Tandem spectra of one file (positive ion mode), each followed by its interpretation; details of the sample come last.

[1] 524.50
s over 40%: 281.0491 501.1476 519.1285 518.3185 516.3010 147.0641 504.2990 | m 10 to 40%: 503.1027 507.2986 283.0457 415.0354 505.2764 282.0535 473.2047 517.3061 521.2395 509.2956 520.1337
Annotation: Reads as siloxane background ion. This scan alone may not settle the call. Retention 973 s.

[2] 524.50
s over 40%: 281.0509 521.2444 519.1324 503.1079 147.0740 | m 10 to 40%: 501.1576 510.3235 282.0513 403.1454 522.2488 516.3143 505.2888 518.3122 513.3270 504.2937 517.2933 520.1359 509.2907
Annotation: Reads as siloxane background ion. This scan alone may not settle the call. Retention 979 s.

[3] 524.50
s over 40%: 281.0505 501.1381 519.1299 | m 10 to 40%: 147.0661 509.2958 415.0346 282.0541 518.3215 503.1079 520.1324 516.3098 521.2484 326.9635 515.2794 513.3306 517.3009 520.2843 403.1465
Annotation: Reads as siloxane background ion. This scan alone may not settle the call. Retention 976 s.

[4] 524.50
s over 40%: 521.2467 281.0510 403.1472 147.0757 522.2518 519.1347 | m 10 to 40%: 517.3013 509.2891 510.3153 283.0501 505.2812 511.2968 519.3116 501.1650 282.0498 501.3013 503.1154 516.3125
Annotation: Reads as siloxane background ion. This scan alone may not settle the call. Retention 981 s.

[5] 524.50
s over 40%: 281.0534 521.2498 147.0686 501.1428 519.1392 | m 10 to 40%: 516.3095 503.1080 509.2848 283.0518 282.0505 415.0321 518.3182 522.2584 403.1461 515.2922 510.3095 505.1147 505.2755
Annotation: Reads as siloxane background ion. This scan alone may not settle the call. Retention 978 s.

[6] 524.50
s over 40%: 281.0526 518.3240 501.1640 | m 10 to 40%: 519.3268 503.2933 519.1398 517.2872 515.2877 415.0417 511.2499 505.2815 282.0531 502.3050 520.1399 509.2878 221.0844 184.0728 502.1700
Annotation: Reads as siloxane background ion. This scan alone may not settle the call. Retention 966 s.

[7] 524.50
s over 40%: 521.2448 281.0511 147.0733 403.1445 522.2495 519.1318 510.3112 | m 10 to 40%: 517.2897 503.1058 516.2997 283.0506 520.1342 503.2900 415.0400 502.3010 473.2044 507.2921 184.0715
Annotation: Reads as siloxane background ion. This scan alone may not settle the call. Retention 980 s.

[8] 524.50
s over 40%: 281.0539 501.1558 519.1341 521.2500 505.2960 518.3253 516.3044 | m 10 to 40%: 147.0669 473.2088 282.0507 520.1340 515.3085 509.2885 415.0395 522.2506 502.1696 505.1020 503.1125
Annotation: Reads as siloxane background ion. This scan alone may not settle the call. Retention 975 s.

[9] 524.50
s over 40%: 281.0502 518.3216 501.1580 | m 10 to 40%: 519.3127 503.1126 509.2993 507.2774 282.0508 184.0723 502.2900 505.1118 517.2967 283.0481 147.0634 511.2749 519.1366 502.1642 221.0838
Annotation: Reads as siloxane background ion. This scan alone may not settle the call. Retention 964 s.

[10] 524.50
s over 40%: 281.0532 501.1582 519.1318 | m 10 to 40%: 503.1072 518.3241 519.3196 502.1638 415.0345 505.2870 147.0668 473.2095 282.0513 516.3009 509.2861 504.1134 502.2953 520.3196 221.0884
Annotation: Reads as siloxane background ion. This scan alone may not settle the call. Retention 971 s.

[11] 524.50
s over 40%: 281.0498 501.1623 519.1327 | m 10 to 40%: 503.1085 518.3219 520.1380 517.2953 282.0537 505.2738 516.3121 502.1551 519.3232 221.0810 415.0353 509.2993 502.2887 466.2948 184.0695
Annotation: Reads as siloxane background ion. This scan alone may not settle the call. Retention 970 s.

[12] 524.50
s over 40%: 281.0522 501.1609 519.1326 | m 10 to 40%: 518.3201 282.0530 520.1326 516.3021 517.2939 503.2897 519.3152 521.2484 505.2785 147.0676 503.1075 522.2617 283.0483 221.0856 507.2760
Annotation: Reads as siloxane background ion. This scan alone may not settle the call. Retention 973 s.

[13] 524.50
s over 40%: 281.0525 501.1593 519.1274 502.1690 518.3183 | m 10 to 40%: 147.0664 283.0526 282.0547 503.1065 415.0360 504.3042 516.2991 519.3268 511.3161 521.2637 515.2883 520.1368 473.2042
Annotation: Reads as siloxane background ion. This scan alone may not settle the call. Retention 972 s.

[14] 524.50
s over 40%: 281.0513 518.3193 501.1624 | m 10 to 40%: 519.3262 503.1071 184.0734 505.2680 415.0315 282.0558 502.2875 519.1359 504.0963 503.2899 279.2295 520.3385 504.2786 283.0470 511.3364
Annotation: Reads as siloxane background ion. This scan alone may not settle the call. Retention 965 s.

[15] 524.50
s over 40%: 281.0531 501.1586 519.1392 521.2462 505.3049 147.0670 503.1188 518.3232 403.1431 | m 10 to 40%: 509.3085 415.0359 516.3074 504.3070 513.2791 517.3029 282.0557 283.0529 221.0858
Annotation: Reads as siloxane background ion. This scan alone may not settle the call. Retention 975 s.

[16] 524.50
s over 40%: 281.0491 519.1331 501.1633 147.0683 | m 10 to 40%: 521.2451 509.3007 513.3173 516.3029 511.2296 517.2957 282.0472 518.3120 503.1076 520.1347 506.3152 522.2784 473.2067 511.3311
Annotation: Reads as siloxane background ion. This scan alone may not settle the call. Retention 977 s.

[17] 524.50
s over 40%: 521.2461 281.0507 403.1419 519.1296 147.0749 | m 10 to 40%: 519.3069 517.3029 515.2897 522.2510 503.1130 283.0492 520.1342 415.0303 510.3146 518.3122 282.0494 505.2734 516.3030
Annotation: Reads as siloxane background ion. This scan alone may not settle the call. Retention 979 s.

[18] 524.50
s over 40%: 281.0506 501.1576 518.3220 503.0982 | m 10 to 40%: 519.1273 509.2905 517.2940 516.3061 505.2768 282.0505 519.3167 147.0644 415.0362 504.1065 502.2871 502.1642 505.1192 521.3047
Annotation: Reads as siloxane background ion. This scan alone may not settle the call. Retention 968 s.

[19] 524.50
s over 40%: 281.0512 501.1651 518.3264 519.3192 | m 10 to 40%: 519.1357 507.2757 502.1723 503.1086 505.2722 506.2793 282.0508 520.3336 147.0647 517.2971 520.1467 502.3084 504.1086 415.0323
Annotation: Reads as siloxane background ion. This scan alone may not settle the call. Retention 968 s.

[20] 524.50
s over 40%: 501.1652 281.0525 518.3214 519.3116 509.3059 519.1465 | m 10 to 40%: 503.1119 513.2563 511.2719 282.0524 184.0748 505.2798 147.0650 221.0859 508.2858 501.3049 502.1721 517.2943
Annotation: Reads as siloxane background ion. This scan alone may not settle the call. Retention 967 s.

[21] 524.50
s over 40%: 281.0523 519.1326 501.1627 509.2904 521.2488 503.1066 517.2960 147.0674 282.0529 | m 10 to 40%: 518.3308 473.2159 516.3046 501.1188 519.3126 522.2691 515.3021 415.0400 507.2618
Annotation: Reads as siloxane background ion. This scan alone may not settle the call. Retention 974 s.

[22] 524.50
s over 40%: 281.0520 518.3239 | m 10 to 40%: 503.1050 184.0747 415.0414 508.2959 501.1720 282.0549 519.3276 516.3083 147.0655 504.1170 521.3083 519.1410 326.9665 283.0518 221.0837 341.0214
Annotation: Reads as siloxane background ion. This scan alone may not settle the call. Retention 963 s.

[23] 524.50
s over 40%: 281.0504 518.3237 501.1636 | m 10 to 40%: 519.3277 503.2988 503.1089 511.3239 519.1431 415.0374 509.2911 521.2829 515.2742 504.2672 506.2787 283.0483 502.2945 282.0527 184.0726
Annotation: Reads as siloxane background ion. This scan alone may not settle the call. Retention 966 s.

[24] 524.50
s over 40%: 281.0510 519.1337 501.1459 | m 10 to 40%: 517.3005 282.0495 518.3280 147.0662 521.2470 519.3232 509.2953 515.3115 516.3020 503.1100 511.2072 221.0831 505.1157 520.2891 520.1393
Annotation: Reads as siloxane background ion. This scan alone may not settle the call. Retention 977 s.

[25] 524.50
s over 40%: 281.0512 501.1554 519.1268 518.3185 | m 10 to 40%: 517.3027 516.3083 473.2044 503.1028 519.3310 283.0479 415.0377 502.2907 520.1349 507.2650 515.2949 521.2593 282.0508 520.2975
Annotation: Reads as siloxane background ion. This scan alone may not settle the call. Retention 970 s.

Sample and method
Organism or sample type: Homo sapiens
Instrument: TripleTOF 5600+
Run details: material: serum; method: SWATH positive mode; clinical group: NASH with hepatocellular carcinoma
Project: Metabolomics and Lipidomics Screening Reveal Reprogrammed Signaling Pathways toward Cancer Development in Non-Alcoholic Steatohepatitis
